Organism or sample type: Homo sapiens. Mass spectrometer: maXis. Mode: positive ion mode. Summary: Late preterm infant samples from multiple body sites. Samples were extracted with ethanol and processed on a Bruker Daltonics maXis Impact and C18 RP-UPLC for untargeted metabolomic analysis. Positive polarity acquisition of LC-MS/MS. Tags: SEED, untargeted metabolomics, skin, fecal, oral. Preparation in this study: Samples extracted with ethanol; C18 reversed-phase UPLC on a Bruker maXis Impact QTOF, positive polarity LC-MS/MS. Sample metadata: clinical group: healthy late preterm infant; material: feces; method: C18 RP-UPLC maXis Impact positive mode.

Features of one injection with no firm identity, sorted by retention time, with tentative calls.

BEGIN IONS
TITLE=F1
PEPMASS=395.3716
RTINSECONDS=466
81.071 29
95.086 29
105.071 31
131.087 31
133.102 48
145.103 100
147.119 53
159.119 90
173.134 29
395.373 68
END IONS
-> Ion formula probably C29H47+. Class: Steroids and steroid derivatives. A better scan would help confirm this.
Assigned peaks: 81.071 C6H9+; 95.086 C7H11+; 105.071 C8H9+; 131.087 C10H11+; 133.102 C10H13+; 145.103 C11H13+; 147.119 C11H15+; 159.119 C12H15+; 173.134 C13H17+

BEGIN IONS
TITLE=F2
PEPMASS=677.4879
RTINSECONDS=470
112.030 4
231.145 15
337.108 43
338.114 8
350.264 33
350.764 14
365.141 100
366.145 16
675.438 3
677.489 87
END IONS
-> Ion formula probably C34H70NaO11+. This ion alone may not settle the call.

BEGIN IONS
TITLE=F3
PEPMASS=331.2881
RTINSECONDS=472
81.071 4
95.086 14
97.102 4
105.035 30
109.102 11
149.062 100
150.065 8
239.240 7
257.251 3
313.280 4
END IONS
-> The ion is C19H39O4+. A better scan would help confirm this. Much of the strong signal is not assigned to this ion.

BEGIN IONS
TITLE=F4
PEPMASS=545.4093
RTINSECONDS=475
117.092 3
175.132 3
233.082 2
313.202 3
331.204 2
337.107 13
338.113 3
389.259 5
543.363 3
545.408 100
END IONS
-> Ion formula probably C28H58NaO8+. This ion alone may not settle the call.

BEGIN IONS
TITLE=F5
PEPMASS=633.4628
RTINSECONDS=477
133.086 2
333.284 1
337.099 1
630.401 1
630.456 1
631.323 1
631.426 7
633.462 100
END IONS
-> Ion formula probably C32H66NaO10+. This ion alone may not settle the call.

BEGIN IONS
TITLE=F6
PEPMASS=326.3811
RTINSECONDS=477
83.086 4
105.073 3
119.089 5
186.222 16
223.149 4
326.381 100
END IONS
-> Ion formula probably C22H48N+. Class: Organonitrogen compounds.
Assigned peaks: 83.086 C6H11+; 186.222 C12H28N+; 326.381 C22H48N+ precursor
Candidates for C22H48N [M]+, with the chance of each: Didecyl-dimethylammonium, CCCCCCCCCC[N+](C)(C)CCCCCCCCCC (0.44); none of these (0.56)

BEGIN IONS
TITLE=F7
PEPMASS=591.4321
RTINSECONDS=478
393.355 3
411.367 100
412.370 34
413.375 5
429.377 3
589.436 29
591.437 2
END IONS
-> C35H59O7+; most likely C35H58O7 as [M+H]+. No structure assigned. A better scan would help confirm this.
Assigned peaks: 411.367 C29H47O+
Candidates for C35H58O7 [M+H]+, with the chance of each: CCC(CCC(C)C1CCC2C3C(=O)C=C4CC(OC5OC(CO)C(O)C(O)C5O)CCC4(C)C3CCC12C)C(C)C (0.34); none of these (0.66)

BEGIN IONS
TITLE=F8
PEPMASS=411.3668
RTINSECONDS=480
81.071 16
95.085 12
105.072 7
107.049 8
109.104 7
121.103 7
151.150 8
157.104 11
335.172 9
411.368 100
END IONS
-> Ion formula probably C29H47O+. A better scan would help confirm this.
Assigned peaks: 81.071 C6H9+; 95.085 C7H11+; 105.072 C8H9+; 107.049 C7H7O+; 121.103 C9H13+; 151.150 C11H19+; 411.368 C29H47O+ precursor
Candidates for C29H46O [M+H]+, with the chance of each: 7-dehydroporiferasterol, CCC(C=CC(C)C1CCC2C3=CC=C4CC(O)CCC4(C)C3CCC21C)C(C)C (0.08); CCC(C=CC(C)C1CCC2C3C=CC4CC(O)CCC4(C)C3=CCC12C)C(C)C (0.08); Stigmasta-7,22E,25-trien-3beta-ol, C=C(C)C(C=CC(C)C1CCC2C3=CCC4CC(O)CCC4(C)C3CCC21C)CC (0.05); none of these (0.79)

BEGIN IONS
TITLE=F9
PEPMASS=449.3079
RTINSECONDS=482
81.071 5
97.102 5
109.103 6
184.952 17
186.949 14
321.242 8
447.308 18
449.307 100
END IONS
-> Ion formula probably C28H42NaO3+. This ion alone may not settle the call.

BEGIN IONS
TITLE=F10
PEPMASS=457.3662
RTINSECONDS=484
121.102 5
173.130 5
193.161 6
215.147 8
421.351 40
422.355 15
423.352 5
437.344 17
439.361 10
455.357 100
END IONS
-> Tentative formulas, best first: C30H49O3+ 0.50. The first would be C30H48O3 as [M+H]+. If C30H49O3+: fragment formulas: 439.361 C30H47O2+, 421.351 C30H45O+, 121.102 C9H13+. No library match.

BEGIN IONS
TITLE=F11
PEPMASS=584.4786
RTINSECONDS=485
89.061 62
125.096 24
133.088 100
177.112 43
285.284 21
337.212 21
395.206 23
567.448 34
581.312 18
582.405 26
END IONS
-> [M+NH4]+ of C30H62O9; a weak lead is CCCCCCCCCCCCCCOCCOCCOCCOCCOCCOCCOCCOCCO or something close to it. A better scan would help confirm this.
Assigned peaks: 89.061 C4H9O2+; 125.096 C8H13O+; 133.088 C6H13O3+; 177.112 C8H17O4+; 567.448 C30H63O9+ (loss of NH3)
Candidates for C30H62O9 [M+NH4]+, with the chance of each: CCCCCCCCCCCCCCOCCOCCOCCOCCOCCOCCOCCOCCO (0.53); none of these (0.47)

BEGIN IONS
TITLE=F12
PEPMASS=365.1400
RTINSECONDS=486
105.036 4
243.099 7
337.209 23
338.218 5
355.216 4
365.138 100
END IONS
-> Ion formula probably C20H22NaO5+. A better scan would help confirm this.

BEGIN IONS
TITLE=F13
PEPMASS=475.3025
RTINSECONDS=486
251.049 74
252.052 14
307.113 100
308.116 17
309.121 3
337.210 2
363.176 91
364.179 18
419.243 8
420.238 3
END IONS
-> C28H44O4P+; most likely C28H43O4P as [M+H]+. No structure assigned. Class: Organic phosphoric acids and derivatives.
Assigned peaks: 307.113 C16H20O4P+; 363.176 C20H28O4P+
Candidates for C28H43O4P [M+H]+, with the chance of each: bis(2,4-ditert-butylphenyl) hydrogen phosphate, CC(C)(C)c1ccc(OP(=O)(O)Oc2ccc(C(C)(C)C)cc2C(C)(C)C)c(C(C)(C)C)c1 (0.30); bis(2,6-ditert-butylphenyl) hydrogen phosphate, CC(C)(C)c1cccc(C(C)(C)C)c1OP(=O)(O)Oc1c(C(C)(C)C)cccc1C(C)(C)C (0.07); CC(C)(C)CC(C)(C)c1ccc(OP(=O)(O)Oc2ccc(C(C)(C)CC(C)(C)C)cc2)cc1 (0.04); bis(3,5-ditert-butylphenyl) hydrogen phosphate, CC(C)(C)c1cc(OP(=O)(O)Oc2cc(C(C)(C)C)cc(C(C)(C)C)c2)cc(C(C)(C)C)c1 (0.03); none of these (0.56)

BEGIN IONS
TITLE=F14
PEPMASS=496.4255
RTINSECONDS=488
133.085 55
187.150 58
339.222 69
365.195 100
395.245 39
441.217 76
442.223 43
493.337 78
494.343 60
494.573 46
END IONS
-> Ion formula probably C26H58NO7+. A better scan would help confirm this. Much of the strong signal is not assigned to this ion.

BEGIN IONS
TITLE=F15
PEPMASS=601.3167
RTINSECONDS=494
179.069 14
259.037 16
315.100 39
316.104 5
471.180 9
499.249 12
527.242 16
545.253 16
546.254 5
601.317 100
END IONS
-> C28H51NaO10P+; most likely C28H51O10P as [M+Na]+. No structure assigned. A better scan would help confirm this.
Assigned peaks: 471.180 C20H33NaO9P+; 527.242 C24H41NaO9P+ (loss of C4H10O); 545.253 C24H43NaO10P+ (loss of C4H8); 601.317 C28H51NaO10P+ precursor
